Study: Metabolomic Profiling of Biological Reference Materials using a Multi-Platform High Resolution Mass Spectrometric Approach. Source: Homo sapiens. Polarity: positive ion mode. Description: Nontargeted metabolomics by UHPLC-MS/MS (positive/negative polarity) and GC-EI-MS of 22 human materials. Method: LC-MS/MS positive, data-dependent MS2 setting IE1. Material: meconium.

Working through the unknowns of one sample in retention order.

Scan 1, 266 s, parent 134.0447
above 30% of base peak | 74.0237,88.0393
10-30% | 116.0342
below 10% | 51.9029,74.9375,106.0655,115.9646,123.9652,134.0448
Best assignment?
[M+H]+ of C4H7NO4; probably Aspartic acid, NC(CC(=O)O)C(=O)O or a near isomer. Likely class: Carboxylic acids and derivatives.
Annotated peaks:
- 134.0448 = precursor
- 116.0342 = C4H6NO3+ loss of H2O
- 88.0393 = C3H6NO2+ loss of CH2O2
- 74.0237 = C2H4NO2+ loss of C2H4O2
Structure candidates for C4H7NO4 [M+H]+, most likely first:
- Aspartic acid, NC(CC(=O)O)C(=O)O, p=0.48
- other, p=0.52

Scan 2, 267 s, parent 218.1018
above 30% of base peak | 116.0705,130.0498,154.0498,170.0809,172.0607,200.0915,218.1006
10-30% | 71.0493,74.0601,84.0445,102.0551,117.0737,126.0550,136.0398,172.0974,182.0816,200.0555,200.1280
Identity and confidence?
C9H16NO5+; most likely C9H15NO5 as [M+H]+. No structure assigned.
Annotated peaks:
- 218.1006 = precursor
- 200.0915 = C9H14NO4+ loss of H2O
- 182.0816 = C9H12NO3+ loss of 2 H2O
- 172.0974 = C8H14NO3+ loss of CH2O2
- 172.0607 = C7H10NO4+ loss of C2H6O
- 170.0809 = C8H12NO3+ loss of CH4O2
- 154.0498 = C7H8NO3+ loss of C2H8O2
- 136.0398 = C7H6NO2+ loss of C2H10O3
- 130.0498 = C5H8NO3+ loss of C4H8O2
- 126.0550 = C6H8NO2+ loss of C3H8O3
- 116.0705 = C5H10NO2+
- 102.0551 = C4H8NO2+
- 84.0445 = C4H6NO+
- 74.0601 = C3H8NO+
- 71.0493 = C4H7O+

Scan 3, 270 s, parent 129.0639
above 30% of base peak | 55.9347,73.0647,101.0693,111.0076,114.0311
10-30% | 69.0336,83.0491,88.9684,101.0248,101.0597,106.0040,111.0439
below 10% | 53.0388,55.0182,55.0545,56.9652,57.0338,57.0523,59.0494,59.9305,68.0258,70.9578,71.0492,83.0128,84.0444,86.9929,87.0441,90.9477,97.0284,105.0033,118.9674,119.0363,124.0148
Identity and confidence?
Mass differences fit CO to 101.0693. By mass alone: 101.0597 C5H9O2+, 97.0284 C5H5O2+, 87.0441 C4H7O2+, 84.0444 C4H6NO+, 83.0491 C5H7O+, 73.0647 C4H9O+. Formula: undetermined. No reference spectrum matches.

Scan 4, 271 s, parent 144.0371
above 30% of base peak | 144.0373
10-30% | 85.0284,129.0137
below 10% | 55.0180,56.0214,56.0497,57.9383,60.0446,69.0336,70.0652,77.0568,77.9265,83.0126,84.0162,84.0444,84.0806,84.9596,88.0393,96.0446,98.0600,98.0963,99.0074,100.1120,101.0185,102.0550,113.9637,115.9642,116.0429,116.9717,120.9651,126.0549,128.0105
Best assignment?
Tentative composition C6H7O4+. The selected precursor is its M+1 isotope peak.

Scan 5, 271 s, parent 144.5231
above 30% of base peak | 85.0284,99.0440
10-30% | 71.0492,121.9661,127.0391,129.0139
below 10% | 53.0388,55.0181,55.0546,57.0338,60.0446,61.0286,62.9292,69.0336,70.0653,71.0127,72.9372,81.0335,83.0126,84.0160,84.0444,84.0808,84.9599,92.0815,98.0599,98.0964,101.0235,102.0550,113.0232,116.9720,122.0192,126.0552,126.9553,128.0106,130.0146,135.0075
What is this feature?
Formula: undetermined. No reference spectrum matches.

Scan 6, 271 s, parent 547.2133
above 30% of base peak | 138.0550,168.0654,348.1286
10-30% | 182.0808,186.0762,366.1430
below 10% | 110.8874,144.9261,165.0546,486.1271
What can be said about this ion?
Candidate ion formulas, none certain: C23H35N2O13+ (87% of fragment height). Under C23H35N2O13+: fragment formulas: 348.1286 C14H22NO9+, 186.0762 C8H12NO4+, 182.0808 C9H12NO3+, 168.0654 C8H10NO3+, 165.0546 C9H9O3+, 138.0550 C7H8NO2+. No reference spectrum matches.

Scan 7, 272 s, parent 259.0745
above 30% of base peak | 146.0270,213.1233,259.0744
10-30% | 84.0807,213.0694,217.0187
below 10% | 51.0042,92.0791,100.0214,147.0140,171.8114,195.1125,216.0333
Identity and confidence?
Tentative composition C10H15N2O4S+.
Annotated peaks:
- 259.0744 = precursor
- 216.0333 = C8H10NO4S+ loss of C2H5N
- 213.0694 = C9H13N2O2S+ loss of CH2O2
- 146.0270 = C5H8NO2S+
- 100.0214 = C4H6NS+
- 84.0807 = C5H10N+

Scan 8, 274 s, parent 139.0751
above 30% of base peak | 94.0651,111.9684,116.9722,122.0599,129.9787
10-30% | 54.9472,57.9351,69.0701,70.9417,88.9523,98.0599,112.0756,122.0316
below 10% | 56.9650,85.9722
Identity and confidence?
Composition C8H11O2+; not identified further. A better scan would help confirm this. Much of the strong signal is not assigned to this ion.

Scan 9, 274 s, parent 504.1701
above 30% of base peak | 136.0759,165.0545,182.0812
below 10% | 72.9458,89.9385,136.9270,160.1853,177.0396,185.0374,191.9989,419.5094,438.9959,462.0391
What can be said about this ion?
Candidate ion formulas, none certain: C21H30NO13+ (67% of fragment height). The first would be C21H26O13 as [M+NH4]+. Under C21H30NO13+: assigned ions: 182.0812 C9H12NO3+, 177.0396 C6H9O6+, 165.0545 C9H9O3+. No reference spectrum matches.

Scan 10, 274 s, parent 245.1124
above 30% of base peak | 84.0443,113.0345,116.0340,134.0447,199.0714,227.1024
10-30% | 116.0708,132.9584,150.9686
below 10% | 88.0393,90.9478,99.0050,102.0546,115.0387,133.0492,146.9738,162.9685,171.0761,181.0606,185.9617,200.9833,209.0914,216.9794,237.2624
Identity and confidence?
C10H17N2O5+; most likely C10H16N2O5 as [M+H]+. No structure assigned. Likely class: Carboxylic acids and derivatives.
Annotated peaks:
- 227.1024 = C10H15N2O4+ loss of H2O
- 209.0914 = C10H13N2O3+ loss of 2 H2O
- 199.0714 = C8H11N2O4+ loss of C2H6O
- 181.0606 = C8H9N2O3+ loss of C2H8O2
- 171.0761 = C7H11N2O3+ loss of C3H6O2
- 134.0447 = C4H8NO4+
- 133.0492 = C5H9O4+
- 116.0708 = C5H10NO2+
- 116.0340 = C4H6NO3+
- 113.0345 = C4H5N2O2+
- 102.0546 = C4H8NO2+
- 88.0393 = C3H6NO2+
- 84.0443 = C4H6NO+
Structure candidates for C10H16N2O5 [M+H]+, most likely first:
- Glu-Pro, NC(CCC(=O)O)C(=O)N1CCCC1C(=O)O, p=0.11
- other, p=0.89

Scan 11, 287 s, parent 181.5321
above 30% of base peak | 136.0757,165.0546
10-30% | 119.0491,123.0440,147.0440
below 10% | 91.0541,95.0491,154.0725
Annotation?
Formula: undetermined. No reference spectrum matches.

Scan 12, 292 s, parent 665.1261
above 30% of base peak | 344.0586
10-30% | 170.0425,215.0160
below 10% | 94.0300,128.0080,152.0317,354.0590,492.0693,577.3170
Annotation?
Tentative composition C22H30N2NaO20+. Likely class: Carboxylic acids and derivatives.
Annotated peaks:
- 344.0586 = C11H15NNaO10+
- 215.0160 = C6H8NaO7+
- 170.0425 = C5H9NNaO4+
- 152.0317 = C5H7NNaO3+

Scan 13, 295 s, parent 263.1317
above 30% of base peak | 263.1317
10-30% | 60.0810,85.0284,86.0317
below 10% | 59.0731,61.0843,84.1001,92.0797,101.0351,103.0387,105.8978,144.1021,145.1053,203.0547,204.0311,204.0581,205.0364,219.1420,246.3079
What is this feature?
A weak lead: CAR 4:1;O2, C11H19NO6, [M+H]+. The selected precursor is its M+1 isotope peak.

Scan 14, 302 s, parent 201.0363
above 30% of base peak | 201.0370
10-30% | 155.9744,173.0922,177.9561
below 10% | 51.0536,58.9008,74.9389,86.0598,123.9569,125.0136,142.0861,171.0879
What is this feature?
Formula: undetermined. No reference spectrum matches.

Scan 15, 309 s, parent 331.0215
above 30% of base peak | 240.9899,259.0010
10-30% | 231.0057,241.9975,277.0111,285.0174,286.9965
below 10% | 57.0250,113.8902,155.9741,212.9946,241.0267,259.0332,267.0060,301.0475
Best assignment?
Mass differences fit CH2O2 to 285.0174. Candidate ion formulas, none certain: C9H14N2NaO6P2+ (88% of fragment height). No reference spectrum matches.

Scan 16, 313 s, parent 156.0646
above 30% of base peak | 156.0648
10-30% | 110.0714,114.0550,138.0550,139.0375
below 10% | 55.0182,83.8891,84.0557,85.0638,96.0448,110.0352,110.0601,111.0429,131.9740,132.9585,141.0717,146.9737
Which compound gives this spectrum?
Mass differences fit NH3 to 139.0375, H2O to 138.0550, C2H2O to 114.0550, CH2O2 to 110.0601. By mass alone: 138.0550 C7H8NO2+, 114.0550 C5H8NO2+, 110.0714 C5H8N3+, 110.0601 C6H8NO+, 110.0352 C4H4N3O+, 96.0448 C5H6NO+, 84.0557 C3H6N3+, 55.0182 C3H3O+. Possible markers: 110.0714 (histidine immonium). Formula: undetermined. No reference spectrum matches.
